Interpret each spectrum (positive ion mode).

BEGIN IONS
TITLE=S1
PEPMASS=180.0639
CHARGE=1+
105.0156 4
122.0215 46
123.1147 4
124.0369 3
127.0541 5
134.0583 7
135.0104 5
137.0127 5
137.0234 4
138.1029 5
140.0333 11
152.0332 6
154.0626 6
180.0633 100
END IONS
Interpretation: Neutral losses: C2H4 to 152.0332, CH2O2 to 134.0583. Fragments with one fitting formula: 140.0333 C6H6NO3+, 134.0583 C8H8NO+. No formula scored well. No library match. It comes off at 590 s. Energy setting: 12.

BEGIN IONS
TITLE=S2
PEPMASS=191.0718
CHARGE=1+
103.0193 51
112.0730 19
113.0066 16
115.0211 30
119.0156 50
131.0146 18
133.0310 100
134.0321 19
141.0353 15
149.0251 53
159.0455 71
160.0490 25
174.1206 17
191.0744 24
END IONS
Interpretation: Neutral losses: CH4O to 159.0455, C3H6 to 149.0251. No formula scored well. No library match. It comes off at 590 s. Energy setting: 13.

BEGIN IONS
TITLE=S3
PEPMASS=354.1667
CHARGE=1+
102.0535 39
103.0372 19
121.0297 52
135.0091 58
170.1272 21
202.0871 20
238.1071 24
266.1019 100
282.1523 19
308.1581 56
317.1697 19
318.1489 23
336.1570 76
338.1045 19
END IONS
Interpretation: Fragments with one fitting formula: 170.1272 C8H16N3O+, 102.0535 C4H8NO2+. No formula scored well. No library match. It comes off at 591 s. Energy setting: 26.

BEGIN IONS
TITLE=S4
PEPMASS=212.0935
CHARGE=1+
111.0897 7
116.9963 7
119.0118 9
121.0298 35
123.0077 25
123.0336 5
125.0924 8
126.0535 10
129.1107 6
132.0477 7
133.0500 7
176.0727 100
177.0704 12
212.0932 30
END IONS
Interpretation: Neutral losses: 2 H2O to 176.0727, C3H9NO2 to 121.0298. No formula scored well. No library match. It comes off at 594 s. Energy setting: 14.5.

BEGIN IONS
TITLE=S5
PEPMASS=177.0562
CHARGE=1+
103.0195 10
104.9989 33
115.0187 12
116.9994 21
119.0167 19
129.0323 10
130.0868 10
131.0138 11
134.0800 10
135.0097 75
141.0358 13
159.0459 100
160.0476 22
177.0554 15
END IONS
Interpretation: Likely aluminium adduct ion: AlC5H12NO4+. It comes off at 594 s. Energy setting: 11.7.

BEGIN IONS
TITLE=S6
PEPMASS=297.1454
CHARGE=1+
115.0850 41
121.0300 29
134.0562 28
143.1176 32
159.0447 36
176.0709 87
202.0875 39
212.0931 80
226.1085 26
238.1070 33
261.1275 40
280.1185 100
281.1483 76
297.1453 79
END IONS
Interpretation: Neutral losses: NH3 to 280.1185. Fragments with one fitting formula: 115.0850 C5H11N2O+. No formula scored well. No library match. It comes off at 597 s. Energy setting: 21.

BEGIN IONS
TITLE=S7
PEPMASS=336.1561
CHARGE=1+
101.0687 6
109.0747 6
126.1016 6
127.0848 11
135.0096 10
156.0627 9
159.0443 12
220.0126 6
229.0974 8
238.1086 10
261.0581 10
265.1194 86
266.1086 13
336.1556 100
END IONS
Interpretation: Fragments with one fitting formula: 126.1016 C6H12N3+, 109.0747 C6H9N2+. No formula scored well. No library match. It comes off at 598 s. Energy setting: 24.

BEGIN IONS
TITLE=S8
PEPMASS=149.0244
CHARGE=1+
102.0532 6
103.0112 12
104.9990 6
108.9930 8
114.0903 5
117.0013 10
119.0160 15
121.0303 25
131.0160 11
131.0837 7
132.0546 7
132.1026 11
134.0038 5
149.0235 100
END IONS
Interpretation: Neutral losses: CO to 121.0303. No formula scored well. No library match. It comes off at 599 s. Energy setting: 9.

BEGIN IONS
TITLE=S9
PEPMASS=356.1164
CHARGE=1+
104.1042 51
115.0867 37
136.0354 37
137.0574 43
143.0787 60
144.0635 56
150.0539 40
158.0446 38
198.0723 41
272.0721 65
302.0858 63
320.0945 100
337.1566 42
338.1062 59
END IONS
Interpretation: Ion formula probably C12H22NO11+. It comes off at 602 s. Energy setting: 26.

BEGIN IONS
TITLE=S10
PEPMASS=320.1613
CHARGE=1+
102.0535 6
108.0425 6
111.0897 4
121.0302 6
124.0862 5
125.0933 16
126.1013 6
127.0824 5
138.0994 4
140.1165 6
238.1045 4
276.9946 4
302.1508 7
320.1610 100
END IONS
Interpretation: Neutral losses: H2O to 302.1508. Fragments with one fitting formula: 140.1165 C7H14N3+, 126.1013 C6H12N3+, 102.0535 C4H8NO2+. No formula scored well. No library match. It comes off at 602 s. Energy setting: 23.

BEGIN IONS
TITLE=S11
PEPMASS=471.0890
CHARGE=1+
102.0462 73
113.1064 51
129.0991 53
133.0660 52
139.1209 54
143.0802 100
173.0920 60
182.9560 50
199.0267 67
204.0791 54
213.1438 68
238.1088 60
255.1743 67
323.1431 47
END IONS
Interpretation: Fragments with one fitting formula: 143.0802 C6H11N2O2+, 113.1064 C6H13N2+. No formula scored well. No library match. It comes off at 602 s. Energy setting: 35.

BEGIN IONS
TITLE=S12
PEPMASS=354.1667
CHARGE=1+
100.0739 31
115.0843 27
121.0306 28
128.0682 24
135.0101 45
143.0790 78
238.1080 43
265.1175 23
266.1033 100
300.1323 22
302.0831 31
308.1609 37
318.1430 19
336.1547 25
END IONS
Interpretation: Neutral losses: H2O to 336.1547, CH2O2 to 308.1609. No formula scored well. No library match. It comes off at 603 s. Energy setting: 26.

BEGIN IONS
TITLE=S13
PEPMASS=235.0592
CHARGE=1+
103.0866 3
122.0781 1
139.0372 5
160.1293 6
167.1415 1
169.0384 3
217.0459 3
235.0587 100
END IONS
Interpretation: Fragments with one fitting formula: 139.0372 C7H7O3+. No formula scored well. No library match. It comes off at 605 s. Energy setting: 16.

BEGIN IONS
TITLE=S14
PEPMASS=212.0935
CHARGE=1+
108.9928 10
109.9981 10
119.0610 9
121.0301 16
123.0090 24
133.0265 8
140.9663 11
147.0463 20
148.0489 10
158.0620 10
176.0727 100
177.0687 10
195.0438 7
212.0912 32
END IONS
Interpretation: Neutral losses: 2 H2O to 176.0727, 3 H2O to 158.0620, C3H9NO2 to 121.0301. Candidate ion formulas, none certain: C7H18NO4S+ 0.27. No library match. It comes off at 605 s. Energy setting: 14.5.

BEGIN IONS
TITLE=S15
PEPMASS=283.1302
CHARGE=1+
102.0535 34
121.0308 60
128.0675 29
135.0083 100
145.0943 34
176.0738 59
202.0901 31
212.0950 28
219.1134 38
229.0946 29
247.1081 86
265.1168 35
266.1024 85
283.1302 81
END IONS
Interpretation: Neutral losses: NH3 to 266.1024, 2 H2O to 247.1081, CH2O2 + H2O to 219.1134. No formula scored well. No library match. It comes off at 606 s. Energy setting: 20.

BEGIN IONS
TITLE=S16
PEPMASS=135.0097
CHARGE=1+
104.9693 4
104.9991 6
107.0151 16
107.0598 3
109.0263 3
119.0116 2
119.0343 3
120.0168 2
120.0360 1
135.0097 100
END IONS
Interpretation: Neutral losses: CO to 107.0151, CH2O to 104.9991. Candidate ion formulas, none certain: C4H7O3S+ 0.20. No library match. It comes off at 606 s. Energy setting: 8.

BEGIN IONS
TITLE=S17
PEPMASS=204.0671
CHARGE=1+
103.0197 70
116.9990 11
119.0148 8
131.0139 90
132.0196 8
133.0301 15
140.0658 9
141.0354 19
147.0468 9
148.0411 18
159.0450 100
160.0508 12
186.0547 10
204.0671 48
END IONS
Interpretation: Neutral losses: CH3NO to 159.0450. No formula scored well. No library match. It comes off at 606 s. Energy setting: 14.

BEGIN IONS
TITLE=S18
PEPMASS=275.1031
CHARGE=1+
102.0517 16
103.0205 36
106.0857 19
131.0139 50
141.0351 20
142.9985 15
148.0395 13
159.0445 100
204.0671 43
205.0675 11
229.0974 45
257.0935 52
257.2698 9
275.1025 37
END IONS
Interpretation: Neutral losses: CH2O2 to 229.0974. Fragments with one fitting formula: 106.0857 C4H12NO2+. No formula scored well. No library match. It comes off at 606 s. Energy setting: 20.

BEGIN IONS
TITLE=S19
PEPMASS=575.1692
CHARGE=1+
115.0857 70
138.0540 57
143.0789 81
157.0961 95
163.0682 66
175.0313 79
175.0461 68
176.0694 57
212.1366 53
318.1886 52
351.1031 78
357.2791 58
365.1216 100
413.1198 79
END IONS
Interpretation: The ion is C26H32NaO13+. Another ion of the same compound would help confirm this. Much of the strong signal is not assigned to this ion. It comes off at 607 s. Energy setting: 44.

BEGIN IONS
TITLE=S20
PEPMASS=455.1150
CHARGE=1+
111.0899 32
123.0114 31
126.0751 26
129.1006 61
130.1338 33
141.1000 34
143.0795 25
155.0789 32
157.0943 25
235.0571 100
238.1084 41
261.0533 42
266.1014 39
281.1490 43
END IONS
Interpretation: Fragments with one fitting formula: 129.1006 C6H13N2O+. No formula scored well. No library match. It comes off at 609 s. Energy setting: 34.

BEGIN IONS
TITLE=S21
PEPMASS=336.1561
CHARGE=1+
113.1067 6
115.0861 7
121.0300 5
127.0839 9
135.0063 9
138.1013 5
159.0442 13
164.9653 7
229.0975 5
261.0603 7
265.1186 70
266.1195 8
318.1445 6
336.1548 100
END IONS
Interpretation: Fragments with one fitting formula: 138.1013 C7H12N3+. No formula scored well. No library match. It comes off at 610 s. Energy setting: 24.

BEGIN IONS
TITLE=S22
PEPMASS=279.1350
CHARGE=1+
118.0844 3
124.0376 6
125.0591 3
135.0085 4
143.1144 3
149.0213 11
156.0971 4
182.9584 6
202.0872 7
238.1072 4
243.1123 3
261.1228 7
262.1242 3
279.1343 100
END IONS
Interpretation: Neutral losses: H2O to 261.1228, 2 H2O to 243.1123. No formula scored well. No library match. It comes off at 610 s. Energy setting: 20.

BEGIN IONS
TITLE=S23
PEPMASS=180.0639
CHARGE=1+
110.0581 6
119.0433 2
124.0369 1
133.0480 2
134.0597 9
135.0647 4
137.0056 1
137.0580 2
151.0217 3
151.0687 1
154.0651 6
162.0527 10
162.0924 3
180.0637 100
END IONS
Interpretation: Ion C9H10NO3+, likely [M+H]+ of C9H9NO3; structure open. It comes off at 613 s. Energy setting: 12.

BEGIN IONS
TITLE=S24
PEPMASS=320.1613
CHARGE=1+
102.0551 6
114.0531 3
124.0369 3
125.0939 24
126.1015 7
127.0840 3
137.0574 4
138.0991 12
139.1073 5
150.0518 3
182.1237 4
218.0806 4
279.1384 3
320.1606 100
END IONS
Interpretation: Fragments with one fitting formula: 126.1015 C6H12N3+. No formula scored well. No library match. It comes off at 614 s. Energy setting: 23.

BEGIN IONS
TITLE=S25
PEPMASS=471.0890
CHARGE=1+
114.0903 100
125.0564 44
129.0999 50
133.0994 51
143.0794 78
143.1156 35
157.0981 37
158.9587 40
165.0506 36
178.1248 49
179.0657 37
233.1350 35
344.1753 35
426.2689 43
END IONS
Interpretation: Fragments with one fitting formula: 133.0994 C10H13+, 114.0903 C6H12NO+. No formula scored well. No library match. It comes off at 614 s. Energy setting: 35.

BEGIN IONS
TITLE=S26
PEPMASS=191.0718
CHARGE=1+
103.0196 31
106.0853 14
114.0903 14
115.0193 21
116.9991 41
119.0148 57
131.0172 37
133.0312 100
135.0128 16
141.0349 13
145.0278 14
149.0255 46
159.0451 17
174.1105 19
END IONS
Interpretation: Neutral losses: CH4O to 159.0451, C3H6 to 149.0255. Fragments with one fitting formula: 114.0903 C6H12NO+. No formula scored well. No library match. It comes off at 615 s. Energy setting: 13.

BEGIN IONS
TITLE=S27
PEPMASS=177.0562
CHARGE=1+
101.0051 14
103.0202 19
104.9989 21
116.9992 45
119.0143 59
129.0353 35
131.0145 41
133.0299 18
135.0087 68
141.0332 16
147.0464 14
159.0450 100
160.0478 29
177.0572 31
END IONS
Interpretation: Likely aluminium adduct ion: AlC5H12NO4+. It comes off at 618 s. Energy setting: 11.7.

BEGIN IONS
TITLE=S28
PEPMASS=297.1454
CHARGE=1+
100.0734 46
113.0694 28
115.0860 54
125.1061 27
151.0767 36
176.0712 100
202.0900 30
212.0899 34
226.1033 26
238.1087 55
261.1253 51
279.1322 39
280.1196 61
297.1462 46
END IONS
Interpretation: Fragments with one fitting formula: 125.1061 C7H13N2+, 113.0694 C5H9N2O+. No formula scored well. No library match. It comes off at 621 s. Energy setting: 21.

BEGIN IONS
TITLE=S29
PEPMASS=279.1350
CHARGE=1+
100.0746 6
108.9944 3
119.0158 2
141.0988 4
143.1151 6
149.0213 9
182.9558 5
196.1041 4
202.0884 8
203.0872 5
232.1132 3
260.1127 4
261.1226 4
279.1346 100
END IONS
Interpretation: Fragments with one fitting formula: 100.0746 C5H10NO+. No formula scored well. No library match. It comes off at 621 s. Energy setting: 20.

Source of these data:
Species: Homo sapiens
Mass spectrometer: Agilent 6550 QTOF
Method: HILIC positive mode
Clinical group: unexplained infertility
Material: follicular fluid
Sample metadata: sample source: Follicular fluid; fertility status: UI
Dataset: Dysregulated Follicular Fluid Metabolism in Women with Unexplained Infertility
